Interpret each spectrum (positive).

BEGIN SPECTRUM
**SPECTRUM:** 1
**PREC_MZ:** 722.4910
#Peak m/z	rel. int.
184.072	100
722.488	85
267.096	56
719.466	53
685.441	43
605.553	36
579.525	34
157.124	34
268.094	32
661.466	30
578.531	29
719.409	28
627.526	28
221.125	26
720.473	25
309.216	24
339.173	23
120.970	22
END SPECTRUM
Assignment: Formula: undetermined. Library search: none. Retention time: 644 s.

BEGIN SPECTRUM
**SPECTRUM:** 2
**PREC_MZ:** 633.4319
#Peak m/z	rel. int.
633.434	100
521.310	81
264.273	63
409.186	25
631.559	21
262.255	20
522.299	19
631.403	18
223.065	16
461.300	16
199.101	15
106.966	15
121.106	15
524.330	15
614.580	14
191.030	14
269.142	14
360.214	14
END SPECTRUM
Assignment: Best ion formula, uncertain: C35H62NaO8+. Another ion of the same compound would help confirm this. Retention time: 646 s.

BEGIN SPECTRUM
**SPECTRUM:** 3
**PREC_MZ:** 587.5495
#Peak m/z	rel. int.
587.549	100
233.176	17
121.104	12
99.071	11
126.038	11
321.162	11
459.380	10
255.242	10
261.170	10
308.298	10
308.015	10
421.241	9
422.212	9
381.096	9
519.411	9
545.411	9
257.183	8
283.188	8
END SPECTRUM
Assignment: Best ion formula, uncertain: C36H72N2NaO2+. Another ion of the same compound would help confirm this. Retention time: 647 s.

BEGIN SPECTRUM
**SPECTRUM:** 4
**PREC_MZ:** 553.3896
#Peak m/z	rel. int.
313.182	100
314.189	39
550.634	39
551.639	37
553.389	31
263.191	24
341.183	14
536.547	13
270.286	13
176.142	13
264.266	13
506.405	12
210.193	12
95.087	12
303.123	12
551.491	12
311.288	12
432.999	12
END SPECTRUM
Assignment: Best ion formula, uncertain: C30H58NaO5S+. A better scan would help confirm this. Retention time: 653 s.

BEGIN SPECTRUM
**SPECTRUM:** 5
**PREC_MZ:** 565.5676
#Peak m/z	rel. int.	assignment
310.313	100	C20H40NO+
282.282	97	C18H36NO+
299.307	73	C18H39N2O+
264.270	51	C18H34N+
281.301	34
265.273	33
283.288	30
311.327	25
328.346	25
327.337	25	C20H43N2O+
312.315	24
300.305	20
562.332	19
565.560	15
435.463	15
563.341	13
310.375	13
561.408	13
END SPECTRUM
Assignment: Best ion formula, uncertain: C36H73N2O2+. Retention time: 654 s.

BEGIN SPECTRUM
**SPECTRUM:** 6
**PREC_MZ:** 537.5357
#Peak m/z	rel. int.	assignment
282.281	100	C18H36NO+
283.285	40
299.306	32	C18H39N2O+
281.296	27	C18H37N2+
256.281	13
101.043	10
318.788	9
150.070	9
75.031	9
537.543	9
96.078	8
121.106	8
363.795	8
426.800	8
95.079	8
214.096	8
336.802	8
452.222	8
END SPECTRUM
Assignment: Ion C34H69N2O2+, likely [M+H]+ of C34H68N2O2; structure open. Retention time: 663 s.
Possible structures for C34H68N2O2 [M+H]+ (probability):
N-[2-(hexadecanoylamino)ethyl]hexadecanamide, CCCCCCCCCCCCCCCC(=O)NCCNC(=O)CCCCCCCCCCCCCCC: 0.29
2-hexyl-N-[2-(2-hexyldecanoylamino)ethyl]decanamide, CCCCCCCCC(CCCCCC)C(=O)NCCNC(=O)C(CCCCCC)CCCCCCCC: 0.04
something else: 0.67

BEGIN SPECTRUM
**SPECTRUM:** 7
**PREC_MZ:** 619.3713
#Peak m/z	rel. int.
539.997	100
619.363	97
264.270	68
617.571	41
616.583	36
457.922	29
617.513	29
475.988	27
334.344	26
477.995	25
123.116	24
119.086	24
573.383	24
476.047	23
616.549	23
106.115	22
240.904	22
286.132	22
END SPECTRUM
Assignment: By mass alone: 119.086 C9H11+. Formula: undetermined. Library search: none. Retention time: 663 s.

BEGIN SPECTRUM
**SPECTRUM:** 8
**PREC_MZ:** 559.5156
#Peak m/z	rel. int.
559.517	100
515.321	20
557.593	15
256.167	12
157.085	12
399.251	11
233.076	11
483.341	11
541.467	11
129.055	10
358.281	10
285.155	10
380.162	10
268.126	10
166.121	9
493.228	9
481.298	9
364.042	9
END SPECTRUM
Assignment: Best ion formula, uncertain: C34H68N2NaO2+. Another ion of the same compound would help confirm this. Retention time: 666 s.

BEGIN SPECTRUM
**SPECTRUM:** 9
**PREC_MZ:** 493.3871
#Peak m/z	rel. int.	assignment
493.388	100	C28H54NaO5+ precursor
381.263	93	C20H38NaO5+ (loss of C8H16)
269.136	45
382.262	39
309.933	8
349.338	8
291.310	7
162.966	7
223.131	7
357.138	7
137.825	6
195.071	6
264.268	6
131.086	6	C10H11+
255.220	6
431.378	6
171.071	6
437.228	6
END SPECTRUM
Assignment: Ion C28H54NaO5+, likely [M+Na]+ of C28H54O5; structure open. A better scan would help confirm this. Retention time: 681 s.
Possible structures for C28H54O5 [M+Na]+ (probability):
2-ethylhexyl 6-[6-(2-ethylhexoxy)-6-oxohexoxy]hexanoate, CCCCC(CC)COC(=O)CCCCCOCCCCCC(=O)OCC(CC)CCCC: 0.17
something else: 0.83

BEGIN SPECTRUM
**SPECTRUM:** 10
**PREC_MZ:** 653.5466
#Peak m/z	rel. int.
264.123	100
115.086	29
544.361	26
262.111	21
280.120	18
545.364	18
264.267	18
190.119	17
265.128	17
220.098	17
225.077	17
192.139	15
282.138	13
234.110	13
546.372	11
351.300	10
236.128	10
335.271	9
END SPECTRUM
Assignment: By mass alone: 115.086 C5H11N2O+. Formula: undetermined. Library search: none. Retention time: 682 s.

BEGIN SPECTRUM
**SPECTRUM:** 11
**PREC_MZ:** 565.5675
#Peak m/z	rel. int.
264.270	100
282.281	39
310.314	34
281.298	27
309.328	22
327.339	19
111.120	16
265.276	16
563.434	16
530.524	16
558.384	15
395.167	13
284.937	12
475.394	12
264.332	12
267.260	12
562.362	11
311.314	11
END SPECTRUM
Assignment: Best ion formula, uncertain: C36H73N2O2+. A better scan would help confirm this. Retention time: 682 s.

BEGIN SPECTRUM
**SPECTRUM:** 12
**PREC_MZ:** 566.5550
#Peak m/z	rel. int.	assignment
264.268	100	C18H34N+
282.281	60	C18H36NO+
265.273	52
310.313	40	C20H40NO+
252.274	29
312.326	19	C20H42NO+
311.322	15
212.166	14	C12H22NO2+
564.527	14
327.345	13
192.967	13
264.314	12
128.050	11
242.177	11	C13H24NO3+
278.288	11
531.508	11
309.333	10
281.294	10
END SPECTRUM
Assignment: Tentatively the lipid Cer 36:1;O2 (C36H71NO3, [M+H]+). Retention time: 696 s.

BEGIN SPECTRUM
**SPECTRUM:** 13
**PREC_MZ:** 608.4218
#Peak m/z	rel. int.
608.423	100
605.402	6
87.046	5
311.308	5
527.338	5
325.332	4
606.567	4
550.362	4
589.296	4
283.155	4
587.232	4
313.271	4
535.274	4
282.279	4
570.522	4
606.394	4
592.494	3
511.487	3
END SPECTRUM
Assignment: Best ion formula, uncertain: C36H60NNaO3P+. Another ion of the same compound would help confirm this. Retention time: 703 s.

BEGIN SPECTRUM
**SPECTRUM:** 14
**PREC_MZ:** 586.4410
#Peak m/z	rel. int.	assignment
474.315	100	C28H45NO3P+ (loss of C8H16)
418.252	34	C24H37NO3P+ (loss of C12H24)
530.379	26	C32H53NO3P+ (loss of C4H8)
475.317	26
586.442	16	C36H61NO3P+ precursor
531.383	11
342.225	9
419.252	9
476.316	8
362.193	7
306.129	7
147.116	6	C11H15+
420.254	5
418.316	5
474.386	5
282.212	4
257.907	4
532.381	4
END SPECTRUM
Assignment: Ion C36H61NO3P+, likely [M+H]+ of C36H60NO3P; structure open. Retention time: 704 s.
Possible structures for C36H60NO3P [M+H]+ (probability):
CCCCN(CCCC)P(=O)(Oc1ccc(C(C)(C)C)cc1C(C)(C)C)Oc1ccc(C(C)(C)C)cc1C(C)(C)C (in silico): 0.11
CC(C)(C)c1cc(C(C)(C)C)c(OP(N)(=O)Oc2c(C(C)(C)C)cc(C(C)(C)C)cc2C(C)(C)C)c(C(C)(C)C)c1 (in silico): 0.03
something else: 0.86

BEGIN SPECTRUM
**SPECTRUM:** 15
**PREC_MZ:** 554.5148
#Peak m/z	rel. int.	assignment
264.271	100	C18H34N+
252.271	34
265.274	31
282.280	19	C18H36NO+
518.484	8
272.258	8	C16H34NO2+
283.286	8
551.630	8
126.015	7
93.072	6
281.268	6
297.302	6
198.140	6
222.134	6
499.437	5
263.973	5
323.217	5
107.088	5
END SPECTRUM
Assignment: Likely the lipid Cer 34:1;O3 (C34H67NO4, [M+H]+). Retention time: 709 s.

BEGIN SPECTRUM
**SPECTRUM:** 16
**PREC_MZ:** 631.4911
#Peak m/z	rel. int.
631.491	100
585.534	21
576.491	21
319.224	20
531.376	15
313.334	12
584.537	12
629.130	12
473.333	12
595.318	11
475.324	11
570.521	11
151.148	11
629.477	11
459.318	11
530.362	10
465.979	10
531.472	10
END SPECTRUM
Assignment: Best ion formula, uncertain: C37H68NaO6+. A better scan would help confirm this. Retention time: 710 s.

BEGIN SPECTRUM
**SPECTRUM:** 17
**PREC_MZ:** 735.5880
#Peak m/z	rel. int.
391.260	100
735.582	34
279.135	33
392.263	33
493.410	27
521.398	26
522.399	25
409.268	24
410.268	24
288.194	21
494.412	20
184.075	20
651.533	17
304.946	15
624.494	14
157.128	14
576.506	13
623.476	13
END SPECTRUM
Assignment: Tentative formulas, best first: C43H79N2O7+, score 0.09. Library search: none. Retention time: 712 s.

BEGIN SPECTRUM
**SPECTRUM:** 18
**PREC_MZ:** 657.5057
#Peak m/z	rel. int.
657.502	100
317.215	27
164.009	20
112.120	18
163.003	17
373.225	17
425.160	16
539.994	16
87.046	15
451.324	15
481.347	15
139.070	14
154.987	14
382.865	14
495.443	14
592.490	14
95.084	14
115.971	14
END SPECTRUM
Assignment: Best ion formula, uncertain: C39H70NaO6+. Much of the strong signal is not assigned to this ion. Retention time: 744 s.

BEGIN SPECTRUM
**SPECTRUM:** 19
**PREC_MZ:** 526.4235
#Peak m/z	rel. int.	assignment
288.197	100	C18H26NO2+
289.202	60
260.163	18	C16H22NO2+
210.758	15
308.297	15	C20H38NO+
265.269	14
523.597	13
288.240	13
159.067	12
261.166	12
299.145	11
111.044	11	C6H7O2+
328.095	11
120.924	10
241.212	10
264.263	10
162.054	10	C9H8NO2+
283.261	10
END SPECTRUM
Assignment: Best ion formula, uncertain: C34H56NO3+. A better scan would help confirm this. Retention time: 766 s.

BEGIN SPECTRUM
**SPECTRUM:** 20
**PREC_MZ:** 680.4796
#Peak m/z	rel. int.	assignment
607.392	100	C38H56O4P+ (loss of C4H11N)
551.328	72	C34H48O4P+ (loss of C8H19N)
664.455	46
495.264	46	C30H40O4P+ (loss of C12H27N)
608.396	44
663.454	43	C42H64O4P+ (loss of NH3)
552.334	35
677.406	31
496.267	15
678.407	14
292.305	13
609.409	11	C38H58O4P+ (loss of C4H9N)
439.205	10	C26H32O4P+
264.270	8	C18H34N+
110.954	8
425.408	6
565.191	6
120.970	6
END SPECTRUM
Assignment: [M+NH4]+ of C42H63O4P, probably Tris(2,4-di-tert-butylphenyl)phosphate, CC(C)(C)c1ccc(OP(=O)(Oc2ccc(C(C)(C)C)cc2C(C)(C)C)Oc2ccc(C(C)(C)C)cc2C(C)(C)C)c(C(C)(C)C)c1. Retention time: 770 s.
Possible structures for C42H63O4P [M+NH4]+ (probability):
Tris(2,4-di-tert-butylphenyl)phosphate, CC(C)(C)c1ccc(OP(=O)(Oc2ccc(C(C)(C)C)cc2C(C)(C)C)Oc2ccc(C(C)(C)C)cc2C(C)(C)C)c(C(C)(C)C)c1: 0.78
something else: 0.22

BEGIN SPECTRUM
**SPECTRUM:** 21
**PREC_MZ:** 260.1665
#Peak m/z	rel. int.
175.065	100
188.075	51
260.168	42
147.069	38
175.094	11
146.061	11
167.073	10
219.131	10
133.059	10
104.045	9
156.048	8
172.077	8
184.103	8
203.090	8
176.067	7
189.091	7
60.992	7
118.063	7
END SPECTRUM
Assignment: The ion is C16H22NO2+. A better scan would help confirm this. Much of the strong signal is not assigned to this ion. Retention time: 781 s.

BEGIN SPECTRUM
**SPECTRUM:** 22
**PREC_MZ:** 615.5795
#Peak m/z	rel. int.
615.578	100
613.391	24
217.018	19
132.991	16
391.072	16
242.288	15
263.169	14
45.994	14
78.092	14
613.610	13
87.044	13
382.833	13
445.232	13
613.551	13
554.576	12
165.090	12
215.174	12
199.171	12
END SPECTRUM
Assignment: Best ion formula, uncertain: C38H76N2NaO2+. Another ion of the same compound would help confirm this. Retention time: 785 s.

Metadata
Organism listed for the study: Homo sapiens
Acquired on: maXis
Preparation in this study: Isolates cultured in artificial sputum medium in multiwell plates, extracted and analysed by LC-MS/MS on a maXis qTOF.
Medium: artificial sputum medium
Material: culture
Title: CF Strains ASM Media
Repository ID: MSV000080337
